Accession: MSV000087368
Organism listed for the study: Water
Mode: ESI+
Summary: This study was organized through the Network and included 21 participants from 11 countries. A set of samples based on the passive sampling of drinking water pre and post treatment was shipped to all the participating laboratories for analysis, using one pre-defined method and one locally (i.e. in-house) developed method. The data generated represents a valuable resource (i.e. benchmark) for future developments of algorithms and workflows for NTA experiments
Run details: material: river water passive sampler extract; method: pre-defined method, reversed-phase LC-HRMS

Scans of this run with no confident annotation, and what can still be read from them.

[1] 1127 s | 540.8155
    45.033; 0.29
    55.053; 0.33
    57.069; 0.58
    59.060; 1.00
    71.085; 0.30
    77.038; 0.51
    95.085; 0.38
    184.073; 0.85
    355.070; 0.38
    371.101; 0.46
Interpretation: Formula: undetermined. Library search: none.

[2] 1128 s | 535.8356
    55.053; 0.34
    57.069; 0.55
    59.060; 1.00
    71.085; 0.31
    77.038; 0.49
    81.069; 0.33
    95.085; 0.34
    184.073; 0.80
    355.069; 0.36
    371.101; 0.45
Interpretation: Formula: undetermined. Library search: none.

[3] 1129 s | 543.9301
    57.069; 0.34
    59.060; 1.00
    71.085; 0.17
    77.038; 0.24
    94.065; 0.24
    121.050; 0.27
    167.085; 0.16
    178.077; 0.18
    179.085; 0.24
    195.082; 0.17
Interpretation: By mass alone: 94.065 C6H8N+. Formula: undetermined. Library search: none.

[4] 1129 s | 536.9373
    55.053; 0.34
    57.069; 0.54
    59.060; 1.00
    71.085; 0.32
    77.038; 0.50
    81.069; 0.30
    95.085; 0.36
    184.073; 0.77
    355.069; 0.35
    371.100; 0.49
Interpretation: Formula: undetermined. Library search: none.

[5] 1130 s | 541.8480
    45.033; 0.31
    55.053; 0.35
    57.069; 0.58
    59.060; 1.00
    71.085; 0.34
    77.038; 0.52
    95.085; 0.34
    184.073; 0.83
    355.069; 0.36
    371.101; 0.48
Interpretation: Formula: undetermined. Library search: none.

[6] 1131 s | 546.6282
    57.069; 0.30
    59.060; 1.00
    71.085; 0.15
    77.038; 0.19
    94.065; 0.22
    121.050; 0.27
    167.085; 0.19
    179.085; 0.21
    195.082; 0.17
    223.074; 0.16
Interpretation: By mass alone: 94.065 C6H8N+. Formula: undetermined. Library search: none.

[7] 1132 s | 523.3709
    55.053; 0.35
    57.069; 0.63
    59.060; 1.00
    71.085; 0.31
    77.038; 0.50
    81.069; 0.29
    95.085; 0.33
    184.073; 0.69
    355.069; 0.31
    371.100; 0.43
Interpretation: Formula: undetermined. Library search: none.

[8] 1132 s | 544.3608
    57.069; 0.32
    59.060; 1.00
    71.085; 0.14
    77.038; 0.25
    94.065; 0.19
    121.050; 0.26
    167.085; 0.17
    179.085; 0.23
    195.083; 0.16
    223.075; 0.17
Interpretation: By mass alone: 94.065 C6H8N+. Formula: undetermined. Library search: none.

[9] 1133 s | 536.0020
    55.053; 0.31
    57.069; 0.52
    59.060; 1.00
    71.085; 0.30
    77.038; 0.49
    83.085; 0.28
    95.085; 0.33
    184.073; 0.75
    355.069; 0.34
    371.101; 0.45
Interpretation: Formula: undetermined. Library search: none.

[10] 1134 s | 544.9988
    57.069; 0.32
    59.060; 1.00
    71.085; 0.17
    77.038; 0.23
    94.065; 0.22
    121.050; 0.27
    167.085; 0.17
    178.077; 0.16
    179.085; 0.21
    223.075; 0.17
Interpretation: By mass alone: 94.065 C6H8N+. Formula: undetermined. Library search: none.

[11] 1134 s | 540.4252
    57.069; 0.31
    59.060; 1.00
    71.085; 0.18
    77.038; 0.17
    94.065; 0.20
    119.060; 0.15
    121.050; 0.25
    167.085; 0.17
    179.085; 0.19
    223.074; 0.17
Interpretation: By mass alone: 121.050 C4H9O4+. Formula: undetermined. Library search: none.

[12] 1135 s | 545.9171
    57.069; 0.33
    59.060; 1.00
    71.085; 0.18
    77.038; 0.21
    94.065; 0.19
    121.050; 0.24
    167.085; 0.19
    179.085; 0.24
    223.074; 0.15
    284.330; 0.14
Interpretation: By mass alone: 94.065 C6H8N+. Formula: undetermined. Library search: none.

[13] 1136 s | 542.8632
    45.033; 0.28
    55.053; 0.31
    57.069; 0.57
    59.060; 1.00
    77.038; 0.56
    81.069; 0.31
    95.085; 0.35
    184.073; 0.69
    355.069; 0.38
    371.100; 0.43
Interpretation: Formula: undetermined. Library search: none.

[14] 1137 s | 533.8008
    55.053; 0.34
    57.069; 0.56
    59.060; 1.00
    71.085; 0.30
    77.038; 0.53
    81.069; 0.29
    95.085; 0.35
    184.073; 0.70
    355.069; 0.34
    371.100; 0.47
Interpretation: Formula: undetermined. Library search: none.

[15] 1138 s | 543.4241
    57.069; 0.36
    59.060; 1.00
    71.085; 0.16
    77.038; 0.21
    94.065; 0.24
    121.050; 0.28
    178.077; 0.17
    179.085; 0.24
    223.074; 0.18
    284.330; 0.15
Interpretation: By mass alone: 121.050 C4H9O4+, 94.065 C6H8N+. Formula: undetermined. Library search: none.

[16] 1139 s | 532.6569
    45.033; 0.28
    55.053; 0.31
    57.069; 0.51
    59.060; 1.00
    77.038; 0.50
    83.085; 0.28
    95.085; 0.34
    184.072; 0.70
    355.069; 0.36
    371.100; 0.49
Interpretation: Formula: undetermined. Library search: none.

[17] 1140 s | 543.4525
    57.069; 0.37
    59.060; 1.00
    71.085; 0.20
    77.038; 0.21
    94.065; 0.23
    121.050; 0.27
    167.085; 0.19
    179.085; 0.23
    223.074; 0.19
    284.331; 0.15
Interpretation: By mass alone: 94.065 C6H8N+. Formula: undetermined. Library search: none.

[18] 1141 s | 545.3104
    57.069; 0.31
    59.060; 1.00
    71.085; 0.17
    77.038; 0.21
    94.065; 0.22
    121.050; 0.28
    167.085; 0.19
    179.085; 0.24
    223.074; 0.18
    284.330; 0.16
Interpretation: By mass alone: 94.065 C6H8N+. Formula: undetermined. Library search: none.

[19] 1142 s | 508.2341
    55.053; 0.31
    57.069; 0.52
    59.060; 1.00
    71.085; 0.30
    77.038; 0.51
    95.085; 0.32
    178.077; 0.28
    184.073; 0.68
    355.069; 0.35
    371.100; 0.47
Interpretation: Formula: undetermined. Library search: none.

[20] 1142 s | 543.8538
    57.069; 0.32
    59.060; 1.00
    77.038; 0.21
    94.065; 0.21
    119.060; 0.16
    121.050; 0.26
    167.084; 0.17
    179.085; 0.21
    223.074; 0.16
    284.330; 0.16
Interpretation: Formula: undetermined. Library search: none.

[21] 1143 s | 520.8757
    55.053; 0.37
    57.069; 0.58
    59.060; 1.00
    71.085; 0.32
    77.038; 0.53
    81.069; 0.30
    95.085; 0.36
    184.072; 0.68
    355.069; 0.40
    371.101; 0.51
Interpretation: Formula: undetermined. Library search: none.

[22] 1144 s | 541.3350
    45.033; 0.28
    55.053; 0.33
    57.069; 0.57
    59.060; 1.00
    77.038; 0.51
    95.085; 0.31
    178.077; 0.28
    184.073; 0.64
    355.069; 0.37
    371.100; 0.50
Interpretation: Formula: undetermined. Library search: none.

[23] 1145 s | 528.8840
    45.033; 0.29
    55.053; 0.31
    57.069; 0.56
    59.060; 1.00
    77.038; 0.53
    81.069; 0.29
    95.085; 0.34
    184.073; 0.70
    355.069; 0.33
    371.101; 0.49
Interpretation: Formula: undetermined. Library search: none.

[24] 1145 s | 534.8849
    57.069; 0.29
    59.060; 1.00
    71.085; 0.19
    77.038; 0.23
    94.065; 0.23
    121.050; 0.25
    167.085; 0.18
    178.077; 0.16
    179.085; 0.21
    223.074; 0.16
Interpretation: By mass alone: 94.065 C6H8N+. Formula: undetermined. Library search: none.

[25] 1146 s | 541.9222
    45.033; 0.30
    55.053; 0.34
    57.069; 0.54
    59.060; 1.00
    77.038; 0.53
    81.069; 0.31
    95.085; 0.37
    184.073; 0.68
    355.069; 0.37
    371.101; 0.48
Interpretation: Formula: undetermined. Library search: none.

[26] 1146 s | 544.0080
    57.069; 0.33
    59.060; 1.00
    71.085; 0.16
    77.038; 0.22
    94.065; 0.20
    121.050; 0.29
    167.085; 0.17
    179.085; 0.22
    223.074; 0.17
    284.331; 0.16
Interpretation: Formula: undetermined. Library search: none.

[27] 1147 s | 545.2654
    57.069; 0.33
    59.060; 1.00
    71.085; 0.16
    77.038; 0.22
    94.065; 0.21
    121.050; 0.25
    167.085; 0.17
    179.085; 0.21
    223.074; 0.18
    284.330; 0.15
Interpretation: By mass alone: 94.065 C6H8N+. Formula: undetermined. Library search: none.

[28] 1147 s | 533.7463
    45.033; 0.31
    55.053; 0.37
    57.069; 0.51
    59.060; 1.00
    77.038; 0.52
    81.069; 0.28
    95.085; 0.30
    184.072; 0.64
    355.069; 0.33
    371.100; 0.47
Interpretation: Formula: undetermined. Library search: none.

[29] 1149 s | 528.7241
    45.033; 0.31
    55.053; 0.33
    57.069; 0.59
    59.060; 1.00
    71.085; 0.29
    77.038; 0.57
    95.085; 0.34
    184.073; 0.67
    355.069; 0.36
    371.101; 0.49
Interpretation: Formula: undetermined. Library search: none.

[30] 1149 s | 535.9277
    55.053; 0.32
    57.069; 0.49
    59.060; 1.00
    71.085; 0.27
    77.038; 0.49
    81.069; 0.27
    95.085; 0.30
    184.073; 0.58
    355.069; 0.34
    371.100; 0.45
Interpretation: Formula: undetermined. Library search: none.

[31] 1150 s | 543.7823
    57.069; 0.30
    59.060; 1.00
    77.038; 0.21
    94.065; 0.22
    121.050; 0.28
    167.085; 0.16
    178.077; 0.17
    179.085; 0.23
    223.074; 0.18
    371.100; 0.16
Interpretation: By mass alone: 94.065 C6H8N+. Formula: undetermined. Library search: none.

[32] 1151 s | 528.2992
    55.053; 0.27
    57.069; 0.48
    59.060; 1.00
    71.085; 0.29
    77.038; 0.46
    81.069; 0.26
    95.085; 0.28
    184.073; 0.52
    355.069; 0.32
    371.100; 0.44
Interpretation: Formula: undetermined. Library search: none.

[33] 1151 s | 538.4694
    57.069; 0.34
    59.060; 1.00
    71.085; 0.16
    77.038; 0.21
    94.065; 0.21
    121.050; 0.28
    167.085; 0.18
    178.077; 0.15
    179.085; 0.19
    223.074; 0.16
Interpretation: By mass alone: 94.065 C6H8N+. Formula: undetermined. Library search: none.

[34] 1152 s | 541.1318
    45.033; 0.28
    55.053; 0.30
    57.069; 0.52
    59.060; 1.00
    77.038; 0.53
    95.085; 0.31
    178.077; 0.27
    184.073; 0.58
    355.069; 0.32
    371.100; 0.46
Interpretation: Formula: undetermined. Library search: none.
